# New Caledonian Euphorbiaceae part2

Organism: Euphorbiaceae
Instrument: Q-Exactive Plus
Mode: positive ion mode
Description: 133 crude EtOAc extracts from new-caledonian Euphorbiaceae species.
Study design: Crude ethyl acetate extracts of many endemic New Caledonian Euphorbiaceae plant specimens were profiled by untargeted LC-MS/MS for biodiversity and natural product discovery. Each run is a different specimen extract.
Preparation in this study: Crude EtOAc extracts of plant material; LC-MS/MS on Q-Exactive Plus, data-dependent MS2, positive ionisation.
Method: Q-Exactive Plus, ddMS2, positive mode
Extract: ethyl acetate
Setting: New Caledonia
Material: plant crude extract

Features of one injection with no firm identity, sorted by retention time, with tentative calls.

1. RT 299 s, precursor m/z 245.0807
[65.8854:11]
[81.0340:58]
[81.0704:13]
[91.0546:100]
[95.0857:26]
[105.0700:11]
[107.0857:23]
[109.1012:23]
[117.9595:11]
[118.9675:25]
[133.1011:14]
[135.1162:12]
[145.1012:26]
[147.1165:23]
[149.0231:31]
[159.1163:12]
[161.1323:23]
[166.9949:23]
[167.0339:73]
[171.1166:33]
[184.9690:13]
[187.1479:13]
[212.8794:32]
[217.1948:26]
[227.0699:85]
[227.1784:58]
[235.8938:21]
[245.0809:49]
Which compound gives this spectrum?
Low-mass fragments fit 149.0231 C8H5O3+, 107.0857 C8H11+, 105.0700 C8H9+, 91.0546 C7H7+, 81.0704 C6H9+, 81.0340 C5H5O+.

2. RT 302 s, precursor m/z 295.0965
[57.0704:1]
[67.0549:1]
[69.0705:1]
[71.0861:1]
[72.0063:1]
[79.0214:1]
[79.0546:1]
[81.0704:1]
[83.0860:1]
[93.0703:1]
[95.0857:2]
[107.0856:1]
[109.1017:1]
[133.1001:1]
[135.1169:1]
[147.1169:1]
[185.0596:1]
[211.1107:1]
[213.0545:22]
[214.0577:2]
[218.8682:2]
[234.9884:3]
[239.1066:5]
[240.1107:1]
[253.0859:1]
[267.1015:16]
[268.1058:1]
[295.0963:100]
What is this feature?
Low-mass fragments fit 95.0857 C7H11+, 81.0704 C6H9+.

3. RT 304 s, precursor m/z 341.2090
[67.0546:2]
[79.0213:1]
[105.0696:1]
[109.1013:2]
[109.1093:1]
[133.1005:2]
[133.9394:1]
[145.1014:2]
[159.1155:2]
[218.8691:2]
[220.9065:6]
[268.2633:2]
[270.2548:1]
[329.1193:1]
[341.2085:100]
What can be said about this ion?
Low-mass fragments fit 145.1014 C11H13+, 109.1013 C8H13+, 105.0696 C8H9+, 67.0546 C5H7+.

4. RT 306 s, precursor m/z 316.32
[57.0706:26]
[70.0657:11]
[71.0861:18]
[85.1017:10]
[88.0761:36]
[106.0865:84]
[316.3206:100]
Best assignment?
Low-mass fragments fit 106.0865 C4H12NO2+, 88.0761 C4H10NO+, 85.1017 C6H13+, 71.0861 C5H11+, 70.0657 C4H8N+.

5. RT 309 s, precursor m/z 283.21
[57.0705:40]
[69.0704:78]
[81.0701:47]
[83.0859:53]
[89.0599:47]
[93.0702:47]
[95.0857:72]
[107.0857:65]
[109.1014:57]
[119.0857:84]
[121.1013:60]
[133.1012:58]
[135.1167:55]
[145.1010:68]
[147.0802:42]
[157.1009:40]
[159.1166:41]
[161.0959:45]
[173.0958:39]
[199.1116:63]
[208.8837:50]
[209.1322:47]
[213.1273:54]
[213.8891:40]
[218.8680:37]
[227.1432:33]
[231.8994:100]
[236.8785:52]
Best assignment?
Low-mass fragments fit 135.1167 C10H15+, 109.1014 C8H13+, 107.0857 C8H11+, 95.0857 C7H11+, 93.0702 C7H9+, 83.0859 C6H11+, 81.0701 C6H9+, 69.0704 C5H9+.

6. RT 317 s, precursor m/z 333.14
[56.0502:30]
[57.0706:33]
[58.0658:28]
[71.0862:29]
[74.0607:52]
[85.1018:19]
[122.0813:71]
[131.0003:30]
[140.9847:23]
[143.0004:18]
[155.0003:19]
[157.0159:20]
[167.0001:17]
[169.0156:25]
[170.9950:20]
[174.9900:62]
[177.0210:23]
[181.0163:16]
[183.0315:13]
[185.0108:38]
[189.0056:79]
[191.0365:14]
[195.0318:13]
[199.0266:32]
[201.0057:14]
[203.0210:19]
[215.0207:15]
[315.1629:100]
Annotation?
Low-mass fragments fit 122.0813 C4H12NO3+, 85.1018 C6H13+.

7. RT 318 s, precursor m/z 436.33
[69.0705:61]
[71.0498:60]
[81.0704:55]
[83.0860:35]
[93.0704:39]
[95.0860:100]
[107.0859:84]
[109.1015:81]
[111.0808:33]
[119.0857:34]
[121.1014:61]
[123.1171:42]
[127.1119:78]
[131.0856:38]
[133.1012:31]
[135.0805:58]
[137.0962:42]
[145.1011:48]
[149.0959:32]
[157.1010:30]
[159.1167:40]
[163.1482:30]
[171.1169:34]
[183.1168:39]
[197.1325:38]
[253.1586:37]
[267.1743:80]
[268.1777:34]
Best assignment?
Low-mass fragments fit 171.1169 C13H15+, 163.1482 C12H19+, 159.1167 C12H15+, 157.1010 C12H13+, 149.0959 C10H13O+, 145.1011 C11H13+, 137.0962 C9H13O+, 135.0805 C9H11O+, 133.1012 C10H13+, 131.0856 C10H11+, 127.1119 C8H15O+, 123.1171 C9H15+, 119.0857 C9H11+, 111.0808 C7H11O+, 109.1015 C8H13+, 107.0859 C8H11+, 95.0860 C7H11+, 93.0704 C7H9+, 83.0860 C6H11+, 81.0704 C6H9+.

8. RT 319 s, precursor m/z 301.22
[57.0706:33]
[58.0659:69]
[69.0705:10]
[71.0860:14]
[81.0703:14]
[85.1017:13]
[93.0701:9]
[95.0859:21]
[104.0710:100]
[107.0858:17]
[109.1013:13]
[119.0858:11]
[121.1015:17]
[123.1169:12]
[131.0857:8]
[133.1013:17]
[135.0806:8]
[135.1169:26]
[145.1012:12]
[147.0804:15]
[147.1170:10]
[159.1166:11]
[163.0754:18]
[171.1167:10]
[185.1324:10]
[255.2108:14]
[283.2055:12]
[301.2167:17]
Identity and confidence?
Low-mass fragments fit 123.1169 C9H15+, 109.1013 C8H13+, 104.0710 C4H10NO2+, 95.0859 C7H11+, 93.0701 C7H9+, 85.1017 C6H13+, 81.0703 C6H9+, 71.0860 C5H11+.
